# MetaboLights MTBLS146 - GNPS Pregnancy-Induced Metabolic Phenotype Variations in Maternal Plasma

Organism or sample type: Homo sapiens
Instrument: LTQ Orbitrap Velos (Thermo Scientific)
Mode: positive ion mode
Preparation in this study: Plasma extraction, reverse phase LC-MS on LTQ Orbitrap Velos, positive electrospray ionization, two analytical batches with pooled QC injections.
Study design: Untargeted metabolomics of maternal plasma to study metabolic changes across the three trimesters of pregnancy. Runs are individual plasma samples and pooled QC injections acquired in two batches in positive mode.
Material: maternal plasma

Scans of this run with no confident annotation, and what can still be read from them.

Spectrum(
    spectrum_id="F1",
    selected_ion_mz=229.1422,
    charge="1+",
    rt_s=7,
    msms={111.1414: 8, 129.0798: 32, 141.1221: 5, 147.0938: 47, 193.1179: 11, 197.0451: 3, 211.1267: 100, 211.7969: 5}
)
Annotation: Tentative composition C12H21O4+. This scan alone may not settle the call. Much of the strong signal is not assigned to this ion.

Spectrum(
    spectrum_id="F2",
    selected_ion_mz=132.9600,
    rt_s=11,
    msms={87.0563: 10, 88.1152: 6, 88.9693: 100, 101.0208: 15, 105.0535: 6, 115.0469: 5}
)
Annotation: Reads as inorganic or metal-containing ion. This scan alone may not settle the call. Confidence 0.78.

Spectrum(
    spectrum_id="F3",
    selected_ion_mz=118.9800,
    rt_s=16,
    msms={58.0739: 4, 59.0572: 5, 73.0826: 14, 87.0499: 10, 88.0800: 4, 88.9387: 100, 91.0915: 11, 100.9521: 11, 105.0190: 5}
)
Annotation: Reads as inorganic or metal-containing ion. This scan alone may not settle the call. Confidence 0.78.

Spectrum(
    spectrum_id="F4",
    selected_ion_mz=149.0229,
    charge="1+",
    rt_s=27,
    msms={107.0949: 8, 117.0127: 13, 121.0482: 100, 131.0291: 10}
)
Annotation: Tentative composition C8H5O3+. This scan alone may not settle the call. Much of the strong signal is not assigned to this ion.

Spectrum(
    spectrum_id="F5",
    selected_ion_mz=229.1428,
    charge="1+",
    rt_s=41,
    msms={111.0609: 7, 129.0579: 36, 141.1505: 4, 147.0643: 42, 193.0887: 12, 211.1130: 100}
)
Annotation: Tentative composition C12H21O4+. This scan alone may not settle the call. Much of the strong signal is not assigned to this ion.

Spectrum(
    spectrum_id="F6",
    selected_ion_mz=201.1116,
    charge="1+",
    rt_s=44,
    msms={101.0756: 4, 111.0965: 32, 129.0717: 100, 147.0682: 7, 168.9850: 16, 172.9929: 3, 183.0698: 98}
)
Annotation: Tentative composition C10H17O4+. This scan alone may not settle the call. Much of the strong signal is not assigned to this ion.

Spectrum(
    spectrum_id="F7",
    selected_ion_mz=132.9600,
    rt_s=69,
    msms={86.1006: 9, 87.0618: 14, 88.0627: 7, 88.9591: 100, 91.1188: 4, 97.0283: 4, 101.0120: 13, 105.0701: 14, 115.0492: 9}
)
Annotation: Reads as inorganic or metal-containing ion. This scan alone may not settle the call. Confidence 0.78.

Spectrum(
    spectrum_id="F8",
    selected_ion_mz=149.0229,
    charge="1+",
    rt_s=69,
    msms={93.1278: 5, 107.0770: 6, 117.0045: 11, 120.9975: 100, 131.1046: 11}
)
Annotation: Tentative composition C8H5O3+. This scan alone may not settle the call. Much of the strong signal is not assigned to this ion.

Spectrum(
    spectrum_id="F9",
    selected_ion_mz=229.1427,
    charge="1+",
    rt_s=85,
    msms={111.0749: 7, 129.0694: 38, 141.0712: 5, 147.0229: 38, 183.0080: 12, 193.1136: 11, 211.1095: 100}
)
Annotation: Tentative composition C12H21O4+. This scan alone may not settle the call. Much of the strong signal is not assigned to this ion.

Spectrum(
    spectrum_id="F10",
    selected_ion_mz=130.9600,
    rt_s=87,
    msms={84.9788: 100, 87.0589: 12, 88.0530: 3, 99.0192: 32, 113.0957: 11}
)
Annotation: Reads as inorganic or metal-containing ion. This scan alone may not settle the call. Confidence 0.78.

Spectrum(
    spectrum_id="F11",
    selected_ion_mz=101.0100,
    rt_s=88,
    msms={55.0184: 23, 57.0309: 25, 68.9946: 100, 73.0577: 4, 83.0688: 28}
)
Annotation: Reads as inorganic or metal-containing ion. This scan alone may not settle the call. Confidence 0.78.

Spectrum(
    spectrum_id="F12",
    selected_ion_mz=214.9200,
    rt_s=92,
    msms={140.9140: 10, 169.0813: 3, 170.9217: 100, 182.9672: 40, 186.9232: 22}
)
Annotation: Reads as inorganic or metal-containing ion. This scan alone may not settle the call. Confidence 0.78.

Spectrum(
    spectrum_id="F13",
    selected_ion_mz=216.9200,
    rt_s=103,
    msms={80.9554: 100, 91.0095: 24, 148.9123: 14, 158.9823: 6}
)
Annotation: Reads as inorganic or metal-containing ion. Confidence 0.80.

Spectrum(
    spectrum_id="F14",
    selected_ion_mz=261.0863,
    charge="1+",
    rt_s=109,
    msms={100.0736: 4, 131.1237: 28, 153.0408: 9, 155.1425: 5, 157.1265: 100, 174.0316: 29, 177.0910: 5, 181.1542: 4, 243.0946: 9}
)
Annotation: Ion formula C8H18N2NaO4S+; adduct and structure open. This scan alone may not settle the call. Much of the strong signal is not assigned to this ion.

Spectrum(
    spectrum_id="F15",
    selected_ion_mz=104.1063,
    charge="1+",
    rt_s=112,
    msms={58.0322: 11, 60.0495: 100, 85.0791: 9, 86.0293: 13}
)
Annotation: Tentative composition C5H14NO+. This scan alone may not settle the call. Much of the strong signal is not assigned to this ion.

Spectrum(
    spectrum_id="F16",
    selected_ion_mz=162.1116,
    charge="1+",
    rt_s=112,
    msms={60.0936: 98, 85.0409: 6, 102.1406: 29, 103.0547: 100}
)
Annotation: Tentative composition C7H16NO3+. This scan alone may not settle the call. Much of the strong signal is not assigned to this ion.
